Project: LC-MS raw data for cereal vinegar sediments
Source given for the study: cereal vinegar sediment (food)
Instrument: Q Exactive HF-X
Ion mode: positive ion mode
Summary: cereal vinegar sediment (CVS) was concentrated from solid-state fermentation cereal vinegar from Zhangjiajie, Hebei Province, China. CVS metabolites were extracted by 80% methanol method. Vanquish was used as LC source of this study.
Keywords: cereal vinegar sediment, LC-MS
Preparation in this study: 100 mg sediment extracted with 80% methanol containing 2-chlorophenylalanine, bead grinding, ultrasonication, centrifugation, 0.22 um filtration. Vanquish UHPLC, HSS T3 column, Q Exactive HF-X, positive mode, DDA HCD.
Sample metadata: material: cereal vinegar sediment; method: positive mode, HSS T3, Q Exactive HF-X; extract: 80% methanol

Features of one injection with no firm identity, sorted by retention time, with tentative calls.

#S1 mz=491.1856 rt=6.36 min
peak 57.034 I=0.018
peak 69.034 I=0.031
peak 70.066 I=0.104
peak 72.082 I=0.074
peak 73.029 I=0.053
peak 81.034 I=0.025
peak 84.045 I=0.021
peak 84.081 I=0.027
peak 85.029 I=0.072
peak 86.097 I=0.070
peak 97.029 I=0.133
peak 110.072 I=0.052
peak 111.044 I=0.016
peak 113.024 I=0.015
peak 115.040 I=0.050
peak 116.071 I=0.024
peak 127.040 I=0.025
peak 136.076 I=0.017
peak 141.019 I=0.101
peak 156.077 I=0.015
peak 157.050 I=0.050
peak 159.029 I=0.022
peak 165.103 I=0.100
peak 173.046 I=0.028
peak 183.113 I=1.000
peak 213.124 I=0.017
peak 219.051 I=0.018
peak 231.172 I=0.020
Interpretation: Ranked ion formulas (unconfirmed): C20H31N2O12+ 0.21. Small ions: 165.103 C9H13N2O+, 115.040 C5H7O3+, 110.072 C5H8N3+, 97.029 C5H5O2+, 86.097 C5H12N+, 85.029 C4H5O2+, 73.029 C3H5O2+, 72.082 C4H10N+, 70.066 C4H8N+.

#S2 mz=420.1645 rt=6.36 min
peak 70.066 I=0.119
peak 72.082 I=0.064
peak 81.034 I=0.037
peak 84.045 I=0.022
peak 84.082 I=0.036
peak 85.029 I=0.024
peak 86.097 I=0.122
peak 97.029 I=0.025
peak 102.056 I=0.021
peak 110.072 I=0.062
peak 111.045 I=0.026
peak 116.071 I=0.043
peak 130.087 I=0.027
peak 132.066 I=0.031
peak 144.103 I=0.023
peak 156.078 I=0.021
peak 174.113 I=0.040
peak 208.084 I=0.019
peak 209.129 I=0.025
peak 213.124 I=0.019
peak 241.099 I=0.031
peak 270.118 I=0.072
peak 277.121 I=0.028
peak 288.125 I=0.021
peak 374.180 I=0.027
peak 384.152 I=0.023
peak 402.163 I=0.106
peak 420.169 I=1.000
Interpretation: Neutral losses: C5H8O4 to 288.125. Small ions: 144.103 C7H14NO2+, 132.066 C5H10NO3+, 130.087 C6H12NO2+, 116.071 C5H10NO2+, 111.045 C6H7O2+, 110.072 C5H8N3+, 102.056 C4H8NO2+, 97.029 C5H5O2+, 86.097 C5H12N+, 85.029 C4H5O2+, 84.082 C5H10N+, 84.045 C4H6NO+, 81.034 C5H5O+, 72.082 C4H10N+, 70.066 C4H8N+. Often a marker: 110.072 (histidine immonium), 86.097 (leucine or isoleucine immonium), 84.082 (lysine or pipecolate immonium); isomers are possible.

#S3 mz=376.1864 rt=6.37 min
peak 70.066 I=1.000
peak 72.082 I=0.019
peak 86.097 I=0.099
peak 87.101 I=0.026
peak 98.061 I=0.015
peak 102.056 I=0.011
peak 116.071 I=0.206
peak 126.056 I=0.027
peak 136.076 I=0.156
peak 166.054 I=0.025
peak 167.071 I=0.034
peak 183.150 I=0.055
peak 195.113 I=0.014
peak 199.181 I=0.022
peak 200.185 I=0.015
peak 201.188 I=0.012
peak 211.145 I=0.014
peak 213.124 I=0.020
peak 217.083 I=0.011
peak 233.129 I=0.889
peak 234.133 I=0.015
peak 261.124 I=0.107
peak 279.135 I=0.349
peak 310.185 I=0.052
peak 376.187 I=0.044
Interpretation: Tentatively Pro-Tyr-Pro, O=C(NC(Cc1ccc(O)cc1)C(=O)N1CCCC1C(=O)O)C1CCCN1 or a related isomer (C19H25N3O5, [M+H]+). (p = 0.65).
Peak assignments: 376.187 C19H26N3O5+ (precursor); 279.135 C14H19N2O4+; 261.124 C14H17N2O3+; 233.129 C13H17N2O2+; 183.150 C10H19N2O+; 136.076 C8H10NO+; 116.071 C5H10NO2+; 86.097 C5H12N+; 70.066 C4H8N+
Structure candidates for C19H25N3O5 [M+H]+, most likely first: Pro-Tyr-Pro, O=C(NC(Cc1ccc(O)cc1)C(=O)N1CCCC1C(=O)O)C1CCCN1 (0.65); other (0.35)

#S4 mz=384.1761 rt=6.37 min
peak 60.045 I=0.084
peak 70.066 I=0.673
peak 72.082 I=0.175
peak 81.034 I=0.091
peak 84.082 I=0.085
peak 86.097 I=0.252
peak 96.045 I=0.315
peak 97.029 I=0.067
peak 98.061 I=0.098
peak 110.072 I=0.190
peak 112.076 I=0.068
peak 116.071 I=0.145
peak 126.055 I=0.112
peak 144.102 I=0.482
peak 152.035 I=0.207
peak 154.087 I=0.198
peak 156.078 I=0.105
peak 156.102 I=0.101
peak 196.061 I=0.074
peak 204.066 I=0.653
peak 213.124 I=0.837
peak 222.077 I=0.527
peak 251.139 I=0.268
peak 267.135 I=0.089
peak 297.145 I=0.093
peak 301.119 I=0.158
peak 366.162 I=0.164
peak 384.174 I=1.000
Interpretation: Ranked ion formulas (unconfirmed): C17H26N3O7+ 0.88. The first would be C17H25N3O7 as [M+H]+. Under C17H26N3O7+: main product ions: 301.119 C16H17N2O4+, 297.145 C14H21N2O5+, 267.135 C13H19N2O4+, 251.139 C13H19N2O3+, 222.077 C11H12NO4+, 213.124 C10H17N2O3+, 204.066 C11H10NO3+, 196.061 C9H10NO4+, 156.102 C8H14NO2+, 156.078 C6H10N3O2+, 154.087 C8H12NO2+, 152.035 C7H6NO3+, 144.102 C7H14NO2+, 126.055 C6H8NO2+, 116.071 C5H10NO2+, 112.076 C6H10NO+, 110.072 C5H8N3+, 98.061 C5H8NO+, 97.029 C5H5O2+, 96.045 C5H6NO+, 86.097 C5H12N+, 84.082 C5H10N+, 81.034 C5H5O+, 72.082 C4H10N+, 70.066 C4H8N+, 60.045 C2H6NO+.

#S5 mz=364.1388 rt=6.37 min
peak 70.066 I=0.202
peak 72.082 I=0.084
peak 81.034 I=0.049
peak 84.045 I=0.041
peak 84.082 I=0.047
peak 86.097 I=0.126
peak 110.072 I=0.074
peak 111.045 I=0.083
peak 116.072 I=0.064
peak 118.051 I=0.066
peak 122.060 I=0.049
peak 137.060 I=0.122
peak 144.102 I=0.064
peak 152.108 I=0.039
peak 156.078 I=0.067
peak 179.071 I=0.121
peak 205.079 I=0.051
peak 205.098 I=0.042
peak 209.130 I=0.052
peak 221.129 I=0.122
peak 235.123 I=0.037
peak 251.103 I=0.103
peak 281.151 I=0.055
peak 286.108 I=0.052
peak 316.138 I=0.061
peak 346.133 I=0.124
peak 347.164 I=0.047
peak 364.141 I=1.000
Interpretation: Small ions: 156.078 C6H10N3O2+, 152.108 C9H14NO+, 144.102 C7H14NO2+, 122.060 C7H8NO+, 118.051 C4H8NO3+, 116.072 C5H10NO2+, 111.045 C6H7O2+, 86.097 C5H12N+, 84.082 C5H10N+, 84.045 C4H6NO+, 81.034 C5H5O+, 72.082 C4H10N+, 70.066 C4H8N+. Often a marker: 86.097 (leucine or isoleucine immonium), 84.082 (lysine or pipecolate immonium), 84.045 (glutamate or glutamine fragment); isomers are possible.

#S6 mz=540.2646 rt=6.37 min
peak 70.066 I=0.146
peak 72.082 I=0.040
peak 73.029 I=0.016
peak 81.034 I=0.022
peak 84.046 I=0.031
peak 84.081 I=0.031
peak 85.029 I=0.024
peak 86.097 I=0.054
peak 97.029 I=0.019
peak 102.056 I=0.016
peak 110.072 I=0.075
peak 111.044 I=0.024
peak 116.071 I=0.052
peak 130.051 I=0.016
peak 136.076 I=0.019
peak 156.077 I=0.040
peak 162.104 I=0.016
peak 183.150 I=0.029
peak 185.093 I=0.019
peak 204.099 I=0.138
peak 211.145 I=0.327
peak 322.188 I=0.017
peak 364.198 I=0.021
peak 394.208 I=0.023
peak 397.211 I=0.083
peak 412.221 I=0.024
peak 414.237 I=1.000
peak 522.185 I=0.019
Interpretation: Small ions: 116.071 C5H10NO2+, 110.072 C5H8N3+, 86.097 C5H12N+, 70.066 C4H8N+.

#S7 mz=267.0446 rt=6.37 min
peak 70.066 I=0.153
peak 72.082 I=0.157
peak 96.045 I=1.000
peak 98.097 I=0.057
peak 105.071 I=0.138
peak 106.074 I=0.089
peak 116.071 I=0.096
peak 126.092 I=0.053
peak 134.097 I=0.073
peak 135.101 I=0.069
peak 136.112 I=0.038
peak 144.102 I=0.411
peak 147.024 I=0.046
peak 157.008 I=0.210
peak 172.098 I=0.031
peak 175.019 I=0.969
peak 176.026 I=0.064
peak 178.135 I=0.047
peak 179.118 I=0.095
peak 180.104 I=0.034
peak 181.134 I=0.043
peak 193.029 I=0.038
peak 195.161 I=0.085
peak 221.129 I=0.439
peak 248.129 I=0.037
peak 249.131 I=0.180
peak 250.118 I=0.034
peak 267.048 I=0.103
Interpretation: Small ions: 105.071 C8H9+, 96.045 C5H6NO+, 70.066 C4H8N+. Often a marker: 70.066 (proline immonium); isomers are possible.

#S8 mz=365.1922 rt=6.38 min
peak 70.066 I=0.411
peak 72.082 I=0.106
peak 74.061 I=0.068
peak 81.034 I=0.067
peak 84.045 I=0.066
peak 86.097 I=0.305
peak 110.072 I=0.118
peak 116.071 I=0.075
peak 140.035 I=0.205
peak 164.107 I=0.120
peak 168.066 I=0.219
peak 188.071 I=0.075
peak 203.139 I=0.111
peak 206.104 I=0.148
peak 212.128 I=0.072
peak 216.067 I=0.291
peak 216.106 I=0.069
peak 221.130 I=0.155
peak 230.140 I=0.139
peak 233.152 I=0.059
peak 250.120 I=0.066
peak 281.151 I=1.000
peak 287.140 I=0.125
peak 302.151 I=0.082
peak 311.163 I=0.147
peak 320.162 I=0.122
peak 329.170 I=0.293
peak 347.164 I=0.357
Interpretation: Neutral losses: 3 H2O to 311.163, C6H10O5 to 203.139. Small ions: 140.035 C6H6NO3+, 116.071 C5H10NO2+, 110.072 C5H8N3+, 86.097 C5H12N+, 84.045 C4H6NO+, 81.034 C5H5O+, 74.061 C3H8NO+, 72.082 C4H10N+, 70.066 C4H8N+. Often a marker: 86.097 (leucine or isoleucine immonium), 70.066 (proline immonium); isomers are possible.

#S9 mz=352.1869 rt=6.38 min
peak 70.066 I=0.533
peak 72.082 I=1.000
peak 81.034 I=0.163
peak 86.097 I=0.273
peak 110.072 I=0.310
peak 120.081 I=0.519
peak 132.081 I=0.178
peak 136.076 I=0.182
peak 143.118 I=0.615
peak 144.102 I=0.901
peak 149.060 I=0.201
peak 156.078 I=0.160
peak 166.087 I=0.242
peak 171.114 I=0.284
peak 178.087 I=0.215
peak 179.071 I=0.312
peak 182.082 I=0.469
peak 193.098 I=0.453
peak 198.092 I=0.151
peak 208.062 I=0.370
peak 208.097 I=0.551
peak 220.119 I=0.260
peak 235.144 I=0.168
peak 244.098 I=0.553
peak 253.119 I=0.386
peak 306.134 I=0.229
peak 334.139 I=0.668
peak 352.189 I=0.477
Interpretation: Ion formula probably C17H26N3O5+. This scan alone may not settle the call. (p = 0.65).
Peak assignments: 352.189 C17H26N3O5+ (precursor); 306.134 C16H20NO5+; 253.119 C12H17N2O4+; 244.098 C14H14NO3+; 220.119 C9H18NO5+; 208.097 C11H14NO3+; 208.062 C10H10NO4+; 193.098 C10H13N2O2+; 182.082 C9H12NO3+; 179.071 C10H11O3+; 178.087 C10H12NO2+; 171.114 C8H15N2O2+; 166.087 C9H12NO2+; 156.078 C6H10N3O2+; 149.060 C9H9O2+; 144.102 C7H14NO2+; 143.118 C7H15N2O+; 136.076 C8H10NO+; 132.081 C9H10N+; 120.081 C8H10N+; 110.072 C5H8N3+; 86.097 C5H12N+; 81.034 C5H5O+; 72.082 C4H10N+; 70.066 C4H8N+

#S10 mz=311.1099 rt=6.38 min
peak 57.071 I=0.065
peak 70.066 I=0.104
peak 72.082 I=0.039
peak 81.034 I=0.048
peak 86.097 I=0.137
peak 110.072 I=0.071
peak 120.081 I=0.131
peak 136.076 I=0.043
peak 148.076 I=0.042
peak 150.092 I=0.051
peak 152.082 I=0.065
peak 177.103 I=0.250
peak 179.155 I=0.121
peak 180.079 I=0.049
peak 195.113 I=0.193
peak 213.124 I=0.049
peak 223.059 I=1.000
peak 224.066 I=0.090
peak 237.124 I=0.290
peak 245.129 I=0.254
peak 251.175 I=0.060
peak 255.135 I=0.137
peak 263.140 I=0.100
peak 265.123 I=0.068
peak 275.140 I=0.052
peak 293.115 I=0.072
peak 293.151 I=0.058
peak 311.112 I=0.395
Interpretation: Ranked ion formulas (unconfirmed): C11H15N6O5+ 0.29. Small ions: 152.082 C7H10N3O+, 110.072 C5H8N3+, 86.097 C5H12N+, 70.066 C4H8N+, 57.071 C4H9+.

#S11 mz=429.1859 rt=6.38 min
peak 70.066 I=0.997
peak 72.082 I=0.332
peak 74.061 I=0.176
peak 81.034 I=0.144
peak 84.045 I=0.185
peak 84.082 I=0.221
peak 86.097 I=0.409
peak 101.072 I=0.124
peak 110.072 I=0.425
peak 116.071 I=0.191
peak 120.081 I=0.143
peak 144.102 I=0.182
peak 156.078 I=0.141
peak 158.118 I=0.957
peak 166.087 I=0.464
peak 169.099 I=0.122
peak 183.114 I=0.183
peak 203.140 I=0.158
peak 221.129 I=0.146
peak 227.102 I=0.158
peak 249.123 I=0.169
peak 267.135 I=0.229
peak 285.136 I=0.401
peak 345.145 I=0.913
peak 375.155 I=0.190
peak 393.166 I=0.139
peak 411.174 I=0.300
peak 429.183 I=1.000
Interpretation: Ranked ion formulas (unconfirmed): C19H29N2O9+ 0.56. The first would be C19H28N2O9 as [M+H]+. Under C19H29N2O9+: fragments: 393.166 C19H25N2O7+, 345.145 C18H21N2O5+, 285.136 C14H21O6+, 267.135 C13H19N2O4+, 221.129 C12H17N2O2+, 203.140 C9H19N2O3+, 183.114 C9H15N2O2+, 169.099 C8H13N2O2+, 166.087 C9H12NO2+, 158.118 C8H16NO2+, 144.102 C7H14NO2+, 120.081 C8H10N+, 116.071 C5H10NO2+, 101.072 C4H9N2O+, 86.097 C5H12N+, 84.082 C5H10N+, 84.045 C4H6NO+, 81.034 C5H5O+, 74.061 C3H8NO+, 72.082 C4H10N+, 70.066 C4H8N+. Neutral losses: 2 H2O to 393.166, 3 H2O to 375.155, C6H10O5 to 267.135, C6H12O6 to 249.123.

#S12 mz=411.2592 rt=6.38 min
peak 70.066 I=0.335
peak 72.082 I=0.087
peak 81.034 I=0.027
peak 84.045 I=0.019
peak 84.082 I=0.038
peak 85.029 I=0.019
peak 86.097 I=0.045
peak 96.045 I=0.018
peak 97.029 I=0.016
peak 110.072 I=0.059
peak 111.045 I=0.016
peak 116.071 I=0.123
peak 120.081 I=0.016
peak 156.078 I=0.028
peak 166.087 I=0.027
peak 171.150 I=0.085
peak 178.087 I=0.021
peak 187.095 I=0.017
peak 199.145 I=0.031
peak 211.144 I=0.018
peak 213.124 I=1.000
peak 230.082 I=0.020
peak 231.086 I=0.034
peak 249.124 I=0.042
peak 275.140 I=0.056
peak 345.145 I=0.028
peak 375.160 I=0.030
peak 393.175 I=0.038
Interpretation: Likely CC(C)C(N)C(=O)NC(C(=O)N1CCCC1C(=O)N1CCCC1C(=O)O)C(C)C or a close isomer (C20H34N4O5, [M+H]+). Class: Polypeptides. (p = 0.73).
Peak assignments: 249.124 C13H17N2O3+; 213.124 C10H17N2O3+; 171.150 C9H19N2O+; 116.071 C5H10NO2+; 110.072 C5H8N3+; 86.097 C5H12N+; 72.082 C4H10N+; 70.066 C4H8N+
Structure candidates for C20H34N4O5 [M+H]+, most likely first: CC(C)C(N)C(=O)NC(C(=O)N1CCCC1C(=O)N1CCCC1C(=O)O)C(C)C (0.73); other (0.27)

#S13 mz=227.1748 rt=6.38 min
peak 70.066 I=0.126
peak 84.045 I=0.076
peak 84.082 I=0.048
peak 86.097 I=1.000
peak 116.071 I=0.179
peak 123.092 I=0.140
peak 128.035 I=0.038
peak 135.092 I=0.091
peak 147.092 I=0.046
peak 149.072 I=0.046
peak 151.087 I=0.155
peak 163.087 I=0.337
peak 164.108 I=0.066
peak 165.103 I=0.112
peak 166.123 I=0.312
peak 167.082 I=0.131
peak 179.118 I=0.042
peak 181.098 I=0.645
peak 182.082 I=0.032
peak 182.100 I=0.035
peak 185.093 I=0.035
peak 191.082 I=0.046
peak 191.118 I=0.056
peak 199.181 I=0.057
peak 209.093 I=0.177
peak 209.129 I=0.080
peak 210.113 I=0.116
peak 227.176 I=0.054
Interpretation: Ion formula probably C12H23N2O2+. May be an in-source fragment. (p = 0.56).
Peak assignments: 227.176 C12H23N2O2+ (precursor); 199.181 C11H23N2O+; 179.118 C10H15N2O+; 166.123 C10H16NO+; 165.103 C9H13N2O+; 164.108 C10H14NO+; 147.092 C9H11N2+; 123.092 C7H11N2+; 116.071 C5H10NO2+; 86.097 C5H12N+; 84.082 C5H10N+; 84.045 C4H6NO+; 70.066 C4H8N+

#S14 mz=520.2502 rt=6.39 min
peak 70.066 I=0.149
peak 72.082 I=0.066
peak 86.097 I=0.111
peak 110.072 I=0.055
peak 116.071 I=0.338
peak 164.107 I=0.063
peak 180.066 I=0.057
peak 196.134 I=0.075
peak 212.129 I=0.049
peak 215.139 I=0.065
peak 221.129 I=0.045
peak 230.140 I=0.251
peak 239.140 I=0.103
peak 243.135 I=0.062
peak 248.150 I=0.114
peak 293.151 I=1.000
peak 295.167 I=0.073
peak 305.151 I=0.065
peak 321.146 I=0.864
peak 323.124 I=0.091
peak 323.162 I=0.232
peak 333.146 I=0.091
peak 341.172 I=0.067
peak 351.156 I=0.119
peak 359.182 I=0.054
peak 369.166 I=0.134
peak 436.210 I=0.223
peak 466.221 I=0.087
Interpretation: Small ions: 164.107 C10H14NO+, 116.071 C5H10NO2+, 110.072 C5H8N3+, 86.097 C5H12N+, 72.082 C4H10N+, 70.066 C4H8N+.

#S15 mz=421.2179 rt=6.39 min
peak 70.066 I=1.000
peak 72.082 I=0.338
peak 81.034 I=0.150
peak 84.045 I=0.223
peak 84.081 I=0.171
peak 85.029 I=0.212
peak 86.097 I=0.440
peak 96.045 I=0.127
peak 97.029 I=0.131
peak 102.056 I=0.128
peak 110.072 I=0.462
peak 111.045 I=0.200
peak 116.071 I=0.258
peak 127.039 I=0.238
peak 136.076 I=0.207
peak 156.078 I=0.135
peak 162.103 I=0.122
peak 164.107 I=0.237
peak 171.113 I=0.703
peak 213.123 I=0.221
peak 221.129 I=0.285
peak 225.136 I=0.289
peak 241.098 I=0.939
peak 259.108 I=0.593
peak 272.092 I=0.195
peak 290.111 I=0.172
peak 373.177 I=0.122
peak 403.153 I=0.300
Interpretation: Small ions: 171.113 C8H15N2O2+, 162.103 C9H12N3+, 156.078 C6H10N3O2+, 136.076 C8H10NO+, 127.039 C6H7O3+, 116.071 C5H10NO2+, 111.045 C6H7O2+, 110.072 C5H8N3+, 102.056 C4H8NO2+, 97.029 C5H5O2+, 96.045 C5H6NO+, 86.097 C5H12N+, 85.029 C4H5O2+, 84.081 C5H10N+, 84.045 C4H6NO+, 81.034 C5H5O+, 72.082 C4H10N+, 70.066 C4H8N+. Often a marker: 136.076 (tyrosine immonium), 110.072 (histidine immonium), 86.097 (leucine or isoleucine immonium); isomers are possible.

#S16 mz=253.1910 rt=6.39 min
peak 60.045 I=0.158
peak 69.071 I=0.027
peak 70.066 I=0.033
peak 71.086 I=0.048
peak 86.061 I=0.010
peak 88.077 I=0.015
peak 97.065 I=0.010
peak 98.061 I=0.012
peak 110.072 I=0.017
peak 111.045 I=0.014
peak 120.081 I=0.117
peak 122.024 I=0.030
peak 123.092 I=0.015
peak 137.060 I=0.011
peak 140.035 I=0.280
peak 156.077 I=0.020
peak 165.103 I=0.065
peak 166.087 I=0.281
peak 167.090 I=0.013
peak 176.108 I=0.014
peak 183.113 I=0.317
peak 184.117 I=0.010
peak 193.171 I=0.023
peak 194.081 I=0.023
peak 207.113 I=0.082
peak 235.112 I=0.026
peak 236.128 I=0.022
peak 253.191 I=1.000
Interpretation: Ion formula probably C14H25N2O2+. (p = 0.56).
Peak assignments: 253.191 C14H25N2O2+ (precursor); 193.171 C12H21N2+; 183.113 C9H15N2O2+; 176.108 C11H14NO+; 166.087 C9H12NO2+; 165.103 C9H13N2O+; 123.092 C7H11N2+; 122.024 C6H4NO2+; 120.081 C8H10N+; 111.045 C6H7O2+; 88.077 C4H10NO+; 71.086 C5H11+; 70.066 C4H8N+; 69.071 C5H9+; 60.045 C2H6NO+

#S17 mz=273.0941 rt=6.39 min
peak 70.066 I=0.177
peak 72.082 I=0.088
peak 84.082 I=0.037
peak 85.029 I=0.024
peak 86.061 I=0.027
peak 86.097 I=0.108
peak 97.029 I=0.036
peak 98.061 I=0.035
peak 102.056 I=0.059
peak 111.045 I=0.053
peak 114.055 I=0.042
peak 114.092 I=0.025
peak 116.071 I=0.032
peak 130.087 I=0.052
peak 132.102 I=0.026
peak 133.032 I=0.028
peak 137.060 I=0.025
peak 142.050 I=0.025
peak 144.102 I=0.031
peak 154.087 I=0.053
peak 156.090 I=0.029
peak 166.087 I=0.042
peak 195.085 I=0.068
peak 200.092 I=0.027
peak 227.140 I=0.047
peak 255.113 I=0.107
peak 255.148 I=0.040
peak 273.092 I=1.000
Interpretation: Small ions: 111.045 C6H7O2+, 97.029 C5H5O2+, 85.029 C4H5O2+, 72.082 C4H10N+, 70.066 C4H8N+. Often a marker: 70.066 (proline immonium); isomers are possible.

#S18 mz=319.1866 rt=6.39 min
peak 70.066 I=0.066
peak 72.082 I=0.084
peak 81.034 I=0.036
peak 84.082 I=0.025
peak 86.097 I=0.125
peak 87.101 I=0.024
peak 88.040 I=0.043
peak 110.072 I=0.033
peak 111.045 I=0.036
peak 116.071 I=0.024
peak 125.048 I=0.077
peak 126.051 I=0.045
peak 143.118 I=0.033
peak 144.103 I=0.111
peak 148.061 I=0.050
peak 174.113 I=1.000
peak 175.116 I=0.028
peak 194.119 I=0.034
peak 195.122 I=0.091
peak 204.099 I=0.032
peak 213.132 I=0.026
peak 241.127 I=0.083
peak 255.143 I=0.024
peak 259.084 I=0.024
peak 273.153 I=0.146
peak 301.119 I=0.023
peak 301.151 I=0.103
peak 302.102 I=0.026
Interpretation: Ion formula probably C14H27N2O6+. (p = 0.68).
Peak assignments: 174.113 C8H16NO3+; 148.061 C5H10NO4+; 144.103 C7H14NO2+; 88.040 C3H6NO2+; 86.097 C5H12N+; 72.082 C4H10N+; 70.066 C4H8N+

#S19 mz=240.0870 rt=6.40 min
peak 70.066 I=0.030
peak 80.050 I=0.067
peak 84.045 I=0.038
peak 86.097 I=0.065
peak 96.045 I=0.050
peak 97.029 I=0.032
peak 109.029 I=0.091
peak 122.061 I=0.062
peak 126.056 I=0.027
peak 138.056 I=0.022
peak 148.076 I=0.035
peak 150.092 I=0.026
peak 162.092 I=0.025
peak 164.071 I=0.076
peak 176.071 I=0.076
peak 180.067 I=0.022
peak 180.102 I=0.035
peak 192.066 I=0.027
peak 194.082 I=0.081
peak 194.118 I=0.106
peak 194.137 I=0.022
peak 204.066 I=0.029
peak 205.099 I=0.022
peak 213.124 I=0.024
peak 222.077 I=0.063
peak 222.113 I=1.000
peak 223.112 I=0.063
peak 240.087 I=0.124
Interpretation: Ion formula probably C11H14NO5+. Some main peaks are unassigned, so the spectrum may be mixed.
